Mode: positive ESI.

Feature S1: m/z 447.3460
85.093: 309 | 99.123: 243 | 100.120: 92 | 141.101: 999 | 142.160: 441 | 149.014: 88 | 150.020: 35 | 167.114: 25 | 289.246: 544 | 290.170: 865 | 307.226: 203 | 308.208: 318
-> Best ion formula, uncertain: C28H47O4+. A better scan would help confirm this. Some main peaks are unassigned, so the spectrum may be mixed. Elutes at 29.8 min.

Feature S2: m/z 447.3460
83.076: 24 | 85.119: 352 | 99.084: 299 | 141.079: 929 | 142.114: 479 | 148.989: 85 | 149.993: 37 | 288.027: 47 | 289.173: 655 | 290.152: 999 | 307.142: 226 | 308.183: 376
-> Best ion formula, uncertain: C28H47O4+. A better scan would help confirm this. Some main peaks are unassigned, so the spectrum may be mixed. Elutes at 30.2 min.

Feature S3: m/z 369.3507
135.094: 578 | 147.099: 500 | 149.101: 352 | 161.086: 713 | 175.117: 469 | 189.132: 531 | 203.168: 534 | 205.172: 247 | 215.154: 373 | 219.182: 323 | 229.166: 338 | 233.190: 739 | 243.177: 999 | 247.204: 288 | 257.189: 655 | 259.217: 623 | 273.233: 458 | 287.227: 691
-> The ion is C27H45+. A better scan would help confirm this. Some main peaks are unassigned, so the spectrum may be mixed. Elutes at 29.4 min.

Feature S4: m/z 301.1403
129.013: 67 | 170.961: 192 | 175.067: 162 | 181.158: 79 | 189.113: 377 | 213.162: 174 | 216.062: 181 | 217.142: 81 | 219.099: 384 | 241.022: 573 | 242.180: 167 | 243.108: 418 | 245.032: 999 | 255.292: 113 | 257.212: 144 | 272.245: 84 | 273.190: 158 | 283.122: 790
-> Best ion formula, uncertain: C16H22NaO4+. A better scan would help confirm this. Elutes at 29.4 min.

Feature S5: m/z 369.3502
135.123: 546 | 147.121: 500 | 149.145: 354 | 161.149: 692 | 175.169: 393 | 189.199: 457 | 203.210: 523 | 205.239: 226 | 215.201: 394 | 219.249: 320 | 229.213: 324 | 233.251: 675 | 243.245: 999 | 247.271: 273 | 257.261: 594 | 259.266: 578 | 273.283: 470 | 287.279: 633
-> The ion is C27H45+. A better scan would help confirm this. Some main peaks are unassigned, so the spectrum may be mixed. Elutes at 28.7 min.

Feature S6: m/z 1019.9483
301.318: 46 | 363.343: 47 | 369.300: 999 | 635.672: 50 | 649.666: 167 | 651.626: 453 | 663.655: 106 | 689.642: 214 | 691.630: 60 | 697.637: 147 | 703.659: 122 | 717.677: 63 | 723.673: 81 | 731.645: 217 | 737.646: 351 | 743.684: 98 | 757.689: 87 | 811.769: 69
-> Best ion formula, uncertain: C72H123O2+. A better scan would help confirm this. Some main peaks are unassigned, so the spectrum may be mixed. Elutes at 28.8 min.

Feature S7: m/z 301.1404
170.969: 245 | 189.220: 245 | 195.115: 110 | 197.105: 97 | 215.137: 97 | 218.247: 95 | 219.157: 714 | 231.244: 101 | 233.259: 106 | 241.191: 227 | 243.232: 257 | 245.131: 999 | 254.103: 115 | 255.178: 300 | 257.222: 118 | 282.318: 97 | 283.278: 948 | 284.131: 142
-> Best ion formula, uncertain: C16H22NaO4+. A better scan would help confirm this. Elutes at 30.1 min.

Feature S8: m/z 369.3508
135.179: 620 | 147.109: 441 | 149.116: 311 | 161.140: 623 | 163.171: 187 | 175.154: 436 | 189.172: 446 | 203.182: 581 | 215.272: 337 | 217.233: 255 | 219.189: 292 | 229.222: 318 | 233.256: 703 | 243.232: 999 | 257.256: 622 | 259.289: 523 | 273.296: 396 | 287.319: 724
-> The ion is C27H45+. A better scan would help confirm this. Some main peaks are unassigned, so the spectrum may be mixed. Elutes at 29.1 min.

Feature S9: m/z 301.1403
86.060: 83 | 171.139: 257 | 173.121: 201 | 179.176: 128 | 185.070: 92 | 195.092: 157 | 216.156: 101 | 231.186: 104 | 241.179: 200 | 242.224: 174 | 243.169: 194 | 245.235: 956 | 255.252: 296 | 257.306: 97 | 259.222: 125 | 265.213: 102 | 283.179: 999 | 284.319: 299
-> Best ion formula, uncertain: C16H22NaO4+. A better scan would help confirm this. Elutes at 29.6 min.

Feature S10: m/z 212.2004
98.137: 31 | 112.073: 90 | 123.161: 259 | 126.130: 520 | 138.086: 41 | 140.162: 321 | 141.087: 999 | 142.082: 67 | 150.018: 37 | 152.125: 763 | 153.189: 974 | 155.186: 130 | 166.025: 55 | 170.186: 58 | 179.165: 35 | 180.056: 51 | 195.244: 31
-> Best ion formula, uncertain: C13H26NO+. Some main peaks are unassigned, so the spectrum may be mixed. Elutes at 29.2 min.

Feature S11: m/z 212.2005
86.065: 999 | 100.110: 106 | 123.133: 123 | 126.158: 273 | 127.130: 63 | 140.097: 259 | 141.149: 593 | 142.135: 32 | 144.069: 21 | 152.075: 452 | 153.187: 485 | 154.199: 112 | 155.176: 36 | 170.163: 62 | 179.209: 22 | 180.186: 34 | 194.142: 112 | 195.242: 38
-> Best ion formula, uncertain: C13H26NO+. Some main peaks are unassigned, so the spectrum may be mixed. Elutes at 29.5 min.

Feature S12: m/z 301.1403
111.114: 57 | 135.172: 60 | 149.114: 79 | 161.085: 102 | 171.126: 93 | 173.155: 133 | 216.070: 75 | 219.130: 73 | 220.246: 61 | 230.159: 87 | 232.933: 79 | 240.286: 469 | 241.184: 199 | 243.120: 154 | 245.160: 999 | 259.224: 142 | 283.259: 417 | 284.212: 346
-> Best ion formula, uncertain: C16H22NaO4+. A better scan would help confirm this. Elutes at 28.9 min.

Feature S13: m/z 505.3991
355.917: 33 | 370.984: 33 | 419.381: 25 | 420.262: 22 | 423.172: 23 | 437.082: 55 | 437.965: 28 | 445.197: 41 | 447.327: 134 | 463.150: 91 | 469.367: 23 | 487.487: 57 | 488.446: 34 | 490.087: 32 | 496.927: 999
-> Best ion formula, uncertain: C30H53N2O4+. A better scan would help confirm this. Some main peaks are unassigned, so the spectrum may be mixed. Elutes at 29.8 min.

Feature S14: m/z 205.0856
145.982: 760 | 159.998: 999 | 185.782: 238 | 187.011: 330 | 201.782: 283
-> Best ion formula, uncertain: C12H13O3+. Elutes at 29.9 min.

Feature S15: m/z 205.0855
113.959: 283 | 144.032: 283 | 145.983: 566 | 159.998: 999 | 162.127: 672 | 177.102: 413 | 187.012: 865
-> Best ion formula, uncertain: C12H13O3+. A better scan would help confirm this. Elutes at 29.2 min.

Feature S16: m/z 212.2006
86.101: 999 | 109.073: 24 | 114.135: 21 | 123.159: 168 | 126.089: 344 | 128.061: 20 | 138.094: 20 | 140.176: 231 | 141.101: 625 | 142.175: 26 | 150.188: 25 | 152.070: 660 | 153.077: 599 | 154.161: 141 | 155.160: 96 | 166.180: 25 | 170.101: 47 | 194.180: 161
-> Best ion formula, uncertain: C13H26NO+. Some main peaks are unassigned, so the spectrum may be mixed. Elutes at 30.0 min.

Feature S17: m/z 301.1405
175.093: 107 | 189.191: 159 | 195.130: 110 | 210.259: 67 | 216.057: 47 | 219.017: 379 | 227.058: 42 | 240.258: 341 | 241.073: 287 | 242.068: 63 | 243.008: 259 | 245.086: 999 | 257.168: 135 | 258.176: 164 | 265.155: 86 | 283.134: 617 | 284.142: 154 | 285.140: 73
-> Best ion formula, uncertain: C16H22NaO4+. A better scan would help confirm this. Elutes at 29.9 min.

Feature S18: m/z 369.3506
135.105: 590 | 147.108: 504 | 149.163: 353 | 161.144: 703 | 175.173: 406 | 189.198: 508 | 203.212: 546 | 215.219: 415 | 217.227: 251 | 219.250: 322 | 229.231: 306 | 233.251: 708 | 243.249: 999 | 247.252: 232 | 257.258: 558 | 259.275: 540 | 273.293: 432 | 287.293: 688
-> The ion is C27H45+. A better scan would help confirm this. Some main peaks are unassigned, so the spectrum may be mixed. Elutes at 28.9 min.

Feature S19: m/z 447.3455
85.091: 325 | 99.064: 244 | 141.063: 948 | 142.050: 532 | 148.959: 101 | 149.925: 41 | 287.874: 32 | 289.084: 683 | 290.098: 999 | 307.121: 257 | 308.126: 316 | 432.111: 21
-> Best ion formula, uncertain: C28H47O4+. A better scan would help confirm this. Some main peaks are unassigned, so the spectrum may be mixed. Elutes at 29.0 min.

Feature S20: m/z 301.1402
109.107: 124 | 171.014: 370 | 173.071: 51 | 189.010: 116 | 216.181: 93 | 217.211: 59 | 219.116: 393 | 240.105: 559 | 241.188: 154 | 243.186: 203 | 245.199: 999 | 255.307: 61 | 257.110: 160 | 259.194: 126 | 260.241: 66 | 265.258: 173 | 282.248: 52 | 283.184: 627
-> Best ion formula, uncertain: C16H22NaO4+. A better scan would help confirm this. Elutes at 29.3 min.

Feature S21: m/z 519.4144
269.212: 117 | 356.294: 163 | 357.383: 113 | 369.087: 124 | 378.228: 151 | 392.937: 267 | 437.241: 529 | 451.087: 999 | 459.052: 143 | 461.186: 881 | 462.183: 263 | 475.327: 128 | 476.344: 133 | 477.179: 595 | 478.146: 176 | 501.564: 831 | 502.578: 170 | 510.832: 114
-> Best ion formula, uncertain: C31H55N2O4+. This ion alone may not settle the call. Some main peaks are unassigned, so the spectrum may be mixed. Elutes at 30.1 min.

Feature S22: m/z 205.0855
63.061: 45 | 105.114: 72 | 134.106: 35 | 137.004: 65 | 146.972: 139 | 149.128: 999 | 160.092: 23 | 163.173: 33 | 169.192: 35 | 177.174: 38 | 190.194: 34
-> The ion is C12H13O3+. A better scan would help confirm this. Some main peaks are unassigned, so the spectrum may be mixed. Elutes at 29.2 min.

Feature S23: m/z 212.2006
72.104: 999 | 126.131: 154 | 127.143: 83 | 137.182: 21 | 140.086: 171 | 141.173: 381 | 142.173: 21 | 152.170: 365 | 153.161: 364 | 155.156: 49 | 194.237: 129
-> Best ion formula, uncertain: C13H26NO+. Some main peaks are unassigned, so the spectrum may be mixed. Elutes at 29.9 min.

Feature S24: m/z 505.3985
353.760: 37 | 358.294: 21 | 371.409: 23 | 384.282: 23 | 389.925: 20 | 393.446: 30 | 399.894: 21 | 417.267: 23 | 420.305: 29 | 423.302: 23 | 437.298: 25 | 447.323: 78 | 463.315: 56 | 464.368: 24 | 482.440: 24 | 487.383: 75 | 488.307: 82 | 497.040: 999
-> Best ion formula, uncertain: C30H53N2O4+. A better scan would help confirm this. Some main peaks are unassigned, so the spectrum may be mixed. Elutes at 29.0 min.

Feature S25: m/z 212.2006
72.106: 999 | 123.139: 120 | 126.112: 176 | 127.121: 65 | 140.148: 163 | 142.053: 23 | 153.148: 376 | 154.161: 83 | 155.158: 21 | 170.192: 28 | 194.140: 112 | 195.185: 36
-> Best ion formula, uncertain: C13H26NO+. A better scan would help confirm this. Some main peaks are unassigned, so the spectrum may be mixed. Elutes at 30.2 min.

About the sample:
Source: Homo sapiens
MS platform: LTQ Velos ETD
Study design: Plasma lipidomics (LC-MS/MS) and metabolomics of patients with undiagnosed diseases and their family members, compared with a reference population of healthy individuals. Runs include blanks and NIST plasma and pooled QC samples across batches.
Method: LC-MS/MS lipidomics, positive mode
Clinical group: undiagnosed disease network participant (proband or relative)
Material: blood plasma
Dataset: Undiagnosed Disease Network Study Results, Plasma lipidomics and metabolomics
